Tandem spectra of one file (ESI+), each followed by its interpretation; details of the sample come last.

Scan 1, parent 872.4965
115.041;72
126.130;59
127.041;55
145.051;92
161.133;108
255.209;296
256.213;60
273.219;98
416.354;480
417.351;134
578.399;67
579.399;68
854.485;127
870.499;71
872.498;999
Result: C44H74NO16+; most likely C44H73NO16 as [M+H]+. No structure assigned. (p = 0.93). RT 3.6 min.
Peaks: 115.041 C5H7O3+; 145.051 C6H9O4+; 161.133 C12H17+; 416.354 C27H46NO2+; 417.351 C31H45+; 872.498 precursor
Chance of each structure for C44H73NO16 [M+H]+: 8% CC1CCC2(NC1)OC1CC3C4CCC5CC(OC6OC(CO)C(OC7OC(CO)C(O)C(O)C7OC7OCC(O)C(O)C7O)C(O)C6O)CCC5(C)C4CCC3(C)C1C2C; 5% CC1CCC2(NC1)OC1CC3C4CCC5CC(OC6OC(CO)C(O)C(OC7OCC(O)C(O)C7O)C6OC6OC(CO)C(O)C(O)C6O)CCC5(C)C4CCC3(C)C1C2C (in silico); 87% other

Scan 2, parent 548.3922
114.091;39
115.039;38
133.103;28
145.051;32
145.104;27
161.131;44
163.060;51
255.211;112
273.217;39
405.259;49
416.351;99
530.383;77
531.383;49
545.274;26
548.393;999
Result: C32H54NO6+; most likely C32H53NO6 as [M+H]+. No structure assigned. (p = 0.84). RT 3.6 min.
Peaks: 114.091 C6H12NO+; 115.039 C5H7O3+; 133.103 C10H13+; 145.051 C6H9O4+; 163.060 C6H11O5+; 255.211 C19H27+; 530.383 C32H52NO5+ loss of H2O; 548.393 precursor
Chance of each structure for C32H53NO6 [M+H]+: 17% CC1CCC2(NC1)OC1CC3C4CCC5CC(OC6OCC(O)C(O)C6O)CCC5(C)C4CCC3(C)C1C2C (in silico); 83% other

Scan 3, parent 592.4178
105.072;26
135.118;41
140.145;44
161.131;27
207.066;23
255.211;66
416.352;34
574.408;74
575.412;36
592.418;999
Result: Best ion formula, uncertain: C34H58NO7+. Class: Steroids and steroid derivatives. (p = 0.58). RT 3.6 min.
Peaks: 135.118 C10H15+; 140.145 C9H18N+; 207.066 C11H11O4+; 255.211 C19H27+; 416.352 C27H46NO2+; 574.408 C34H56NO6+ loss of H2O; 592.418 precursor
Chance of each structure for C34H57NO7 [M+H]+: 12% CC1CCC2(OC3CC4C5CCC6CC(OC7OC(CO)C(O)C(O)C7O)CCC6(C)C5CCC4(C)C3C2C)N(C)C1 (in silico); 88% other

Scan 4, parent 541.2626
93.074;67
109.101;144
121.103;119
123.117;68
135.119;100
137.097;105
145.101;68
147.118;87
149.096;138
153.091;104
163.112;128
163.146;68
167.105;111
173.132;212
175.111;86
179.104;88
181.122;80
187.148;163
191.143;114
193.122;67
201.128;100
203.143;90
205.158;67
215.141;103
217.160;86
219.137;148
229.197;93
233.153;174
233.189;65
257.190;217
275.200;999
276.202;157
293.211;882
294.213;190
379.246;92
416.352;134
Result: C27H41O11+; most likely C27H40O11 as [M+H]+. No structure assigned. (p = 0.77). RT 3.8 min.
Peaks: 109.101 C8H13+; 123.117 C9H15+; 137.097 C9H13O+; 145.101 C11H13+; 147.118 C11H15+; 149.096 C10H13O+; 153.091 C9H13O2+; 163.112 C11H15O+; 173.132 C13H17+; 175.111 C12H15O+; 181.122 C11H17O2+; 187.148 C14H19+; 191.143 C13H19O+; 193.122 C12H17O2+; 201.128 C14H17O+; 203.143 C14H19O+; 217.160 C15H21O+; 219.137 C14H19O2+; 229.197 C17H25+; 233.153 C15H21O2+; 233.189 C16H25O+; 257.190 C18H25O+; 275.200 C18H27O2+; 293.211 C18H29O3+; 379.246 C22H35O5+

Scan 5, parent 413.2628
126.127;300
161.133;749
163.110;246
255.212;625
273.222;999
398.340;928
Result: By mass alone: 161.133 C12H17+, 126.127 C8H16N+. RT 4.5 min.

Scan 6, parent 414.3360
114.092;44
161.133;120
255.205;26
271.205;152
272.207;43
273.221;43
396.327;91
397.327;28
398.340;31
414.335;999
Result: [M+H]+ of C27H43NO2; best candidate, uncertain: Solasodine, CC1CCC2(NC1)OC1CC3C4CC=C5CC(O)CCC5(C)C4CCC3(C)C1C2C. (p = 0.58). RT 4.6 min.
Peaks: 114.092 C6H12NO+; 161.133 C12H17+; 271.205 C19H27O+; 273.221 C19H29O+; 396.327 C27H42NO+ loss of H2O; 414.335 precursor
Chance of each structure for C27H43NO2 [M+H]+: 58% Solasodine, CC1CCC2(NC1)OC1CC3C4CC=C5CC(O)CCC5(C)C4CCC3(C)C1C2C; 6% CC1CCC2(NC1)OC1CC3C4CCC5CCC=C(O)C5(C)C4CCC3(C)C1C2C; 36% other

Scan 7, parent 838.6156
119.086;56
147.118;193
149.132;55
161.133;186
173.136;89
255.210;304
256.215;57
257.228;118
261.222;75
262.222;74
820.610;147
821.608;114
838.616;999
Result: Best ion formula, uncertain: C51H84NO8+. (p = 0.53). RT 5.5 min.
Peaks: 119.086 C9H11+; 147.118 C11H15+; 149.132 C11H17+; 161.133 C12H17+; 255.210 C19H27+; 257.228 C19H29+; 261.222 C18H29O+; 820.610 C51H82NO7+ loss of H2O; 838.616 precursor
Chance of each structure for C51H83NO8 [M+H]+: 12% CCC=CCC=CCC=CCCCCCCCC(=O)OCC1OC(OC2CCC3(C)C(CCC4C3CCC3(C)C4CC4OC5(CCC(C)CN5)C(C)C43)C2)C(O)C(O)C1O (in silico); 88% other

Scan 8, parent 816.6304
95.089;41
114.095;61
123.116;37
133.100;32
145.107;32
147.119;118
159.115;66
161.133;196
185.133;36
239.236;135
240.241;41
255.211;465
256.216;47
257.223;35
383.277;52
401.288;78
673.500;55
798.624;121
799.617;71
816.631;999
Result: Precursor loses H2O to 798.624. By mass alone: 161.133 C12H17+. RT 5.9 min.

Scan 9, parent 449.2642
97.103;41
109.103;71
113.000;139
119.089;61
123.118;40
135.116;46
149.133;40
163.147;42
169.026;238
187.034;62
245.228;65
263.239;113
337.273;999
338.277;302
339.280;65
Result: Tentatively CCCCCC=CCC=CCCCCCCCC(=O)OCC(O)COP(=O)(O)OC or a related isomer (C22H41O7P, [M+H]+). (p = 0.59). RT 6.1 min.
Peaks: 97.103 C7H13+; 109.103 C8H13+; 113.000 CH6O4P+; 123.118 C9H15+; 135.116 C10H15+; 149.133 C11H17+; 163.147 C12H19+; 169.026 C4H10O5P+; 245.228 C18H29+; 263.239 C18H31O+; 337.273 C21H37O3+
Chance of each structure for C22H41O7P [M+H]+: 59% CCCCCC=CCC=CCCCCCCCC(=O)OCC(O)COP(=O)(O)OC; 4% CCCCCC=CCC=CCCCCCCCC(=O)OC(CO)COP(=O)(O)OC (in silico); 37% other

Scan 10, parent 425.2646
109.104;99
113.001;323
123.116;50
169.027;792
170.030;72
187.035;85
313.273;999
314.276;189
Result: Tentatively CCCCCCCCCCCCCCCC(=O)OCC(O)COP(=O)(O)OC or a related isomer (C20H41O7P, [M+H]+). (p = 0.62). RT 6.6 min.
Peaks: 113.001 CH6O4P+; 123.116 C9H15+; 169.027 C4H10O5P+; 313.273 C19H37O3+
Chance of each structure for C20H41O7P [M+H]+: 62% CCCCCCCCCCCCCCCC(=O)OCC(O)COP(=O)(O)OC; 5% CCCCCCCCCCCCCCCC(=O)OC(CO)COP(=O)(O)OC (in silico); 33% other

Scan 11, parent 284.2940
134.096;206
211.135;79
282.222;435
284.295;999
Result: Best ion formula, uncertain: C18H38NO+. RT 7.6 min.

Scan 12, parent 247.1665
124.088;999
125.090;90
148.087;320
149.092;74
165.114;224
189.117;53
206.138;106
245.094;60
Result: Best ion formula, uncertain: C12H19N6+. (p = 0.74). RT 8.1 min.
Peaks: 124.088 C6H10N3+; 148.087 C8H10N3+ loss of C4H9N3; 165.114 C8H13N4+ loss of C4H6N2

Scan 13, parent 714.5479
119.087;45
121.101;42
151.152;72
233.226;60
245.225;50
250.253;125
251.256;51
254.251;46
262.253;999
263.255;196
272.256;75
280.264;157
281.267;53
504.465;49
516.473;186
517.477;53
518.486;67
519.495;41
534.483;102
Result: Tentatively the lipid HexCer 34:2;O3 (C40H75NO9, [M+H]+). (p = 0.52). RT 8.7 min.
Peaks: 119.087 C9H11+; 121.101 C9H13+; 233.226 C17H29+; 250.253 C17H32N+; 262.253 C18H32N+; 280.264 C18H34NO+; 504.465 C29H62NO5+; 519.495 C38H63+

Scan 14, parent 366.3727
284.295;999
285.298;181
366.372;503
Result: Likely N-cyclohexyloctadecanamide, CCCCCCCCCCCCCCCCCC(=O)NC1CCCCC1 or a close isomer (C24H47NO, [M+H]+). (p = 0.77). RT 8.9 min.
Peaks: 284.295 C18H38NO+ loss of C6H10; 366.372 precursor
Chance of each structure for C24H47NO [M+H]+: 77% N-cyclohexyloctadecanamide, CCCCCCCCCCCCCCCCCC(=O)NC1CCCCC1; 23% other

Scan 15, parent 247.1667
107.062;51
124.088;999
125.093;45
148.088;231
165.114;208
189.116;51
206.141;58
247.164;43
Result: Best ion formula, uncertain: C12H19N6+. (p = 0.74). RT 9.1 min.
Peaks: 107.062 C6H7N2+; 124.088 C6H10N3+; 148.088 C8H10N3+ loss of C4H9N3; 165.114 C8H13N4+ loss of C4H6N2; 206.141 C10H16N5+ loss of C2H3N

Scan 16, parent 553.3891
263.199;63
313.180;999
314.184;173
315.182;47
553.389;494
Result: C30H58NaO5S+; most likely C30H58O5S as [M+Na]+. No structure assigned. (p = 0.71). RT 9.3 min.
Peaks: 263.199 C15H28NaO2+; 313.180 C15H30NaO3S+; 553.389 precursor
Chance of each structure for C30H58O5S [M+Na]+: 37% Didodecyl 3,3'-sulphinylbispropionate, CCCCCCCCCCCCOC(=O)CC[S+]([O-])CCC(=O)OCCCCCCCCCCCC; 63% other

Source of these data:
Source: Solanum lycopersicum
Instrument: maXis
Sample: material: petiole; method: maXis QTOF, C18, positive mode
Dataset: 3D Nightshade MaXis
Keywords: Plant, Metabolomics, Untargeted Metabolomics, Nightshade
